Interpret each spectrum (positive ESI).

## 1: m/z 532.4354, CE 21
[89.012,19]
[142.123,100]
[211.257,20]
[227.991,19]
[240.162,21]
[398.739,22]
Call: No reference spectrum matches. Tentative formulas, best first: C33H58NO4+ (score 0.14, explains 31%). The spectrum may be mixed. RT 1113 s.

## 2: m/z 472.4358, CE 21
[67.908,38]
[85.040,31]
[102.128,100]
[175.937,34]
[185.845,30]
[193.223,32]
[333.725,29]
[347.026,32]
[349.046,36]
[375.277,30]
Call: Best ion formula, uncertain: C28H58NO4+. A better scan would help confirm this. Some main peaks are unassigned, so the spectrum may be mixed. RT 1113 s.

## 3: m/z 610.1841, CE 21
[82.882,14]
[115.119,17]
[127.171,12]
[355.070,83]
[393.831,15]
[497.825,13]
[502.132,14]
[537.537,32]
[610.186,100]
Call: Likely siloxane background ion. A better scan would help confirm this. Estimated probability 0.93. RT 1113 s.

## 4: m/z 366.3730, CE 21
[53.037,1]
[57.064,1]
[83.954,1]
[161.862,1]
[209.913,1]
[218.140,1]
[284.295,9] C18H38NO+ (loss of C6H10)
[315.733,1]
[328.371,1]
[366.373,100] precursor
Call: Best ion formula, uncertain: C24H48NO+. Estimated probability 0.68. RT 1114 s.
Candidates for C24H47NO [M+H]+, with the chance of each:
- N-cyclohexyloctadecanamide, CCCCCCCCCCCCCCCCCC(=O)NC1CCCCC1: 12%
- not listed: 88%

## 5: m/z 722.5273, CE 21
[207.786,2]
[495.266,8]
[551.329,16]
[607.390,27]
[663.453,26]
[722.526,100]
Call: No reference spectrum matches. Tentative formulas, best first: C45H73NO4P+ (score 0.27, explains 92%). Neutral losses: C3H9N to 663.453. RT 1114 s.

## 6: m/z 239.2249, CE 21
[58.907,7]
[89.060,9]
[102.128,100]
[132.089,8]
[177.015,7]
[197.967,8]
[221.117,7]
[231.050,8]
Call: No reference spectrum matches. No confident formula. RT 1114 s.

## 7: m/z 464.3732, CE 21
[74.096,100] C4H12N+
[464.373,10] precursor
Call: Best ion formula, uncertain: C28H50NO4+. Estimated probability 0.71. RT 1114 s.

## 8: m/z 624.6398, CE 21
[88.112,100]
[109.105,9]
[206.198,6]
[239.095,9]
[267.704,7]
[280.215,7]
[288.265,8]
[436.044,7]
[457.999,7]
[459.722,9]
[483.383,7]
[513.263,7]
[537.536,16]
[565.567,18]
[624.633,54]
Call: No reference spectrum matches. Tentative formulas, best first: C39H82N3O2+ (score 0.26, explains 44%). Neutral losses: C3H9N to 565.567. RT 1115 s.

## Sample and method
Source: Homo sapiens; human cytomegalovirus
Mass spectrometer: Thermo Orbitrap Exploris 240
Preparation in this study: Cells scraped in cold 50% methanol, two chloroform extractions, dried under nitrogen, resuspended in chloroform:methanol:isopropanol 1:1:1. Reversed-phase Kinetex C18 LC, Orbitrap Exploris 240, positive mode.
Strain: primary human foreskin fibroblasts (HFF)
Method: positive mode, reversed phase C18
Time: 72 hours post infection
Material: cultured primary fibroblast cells
Dose: 100 ug/mL
Treatment: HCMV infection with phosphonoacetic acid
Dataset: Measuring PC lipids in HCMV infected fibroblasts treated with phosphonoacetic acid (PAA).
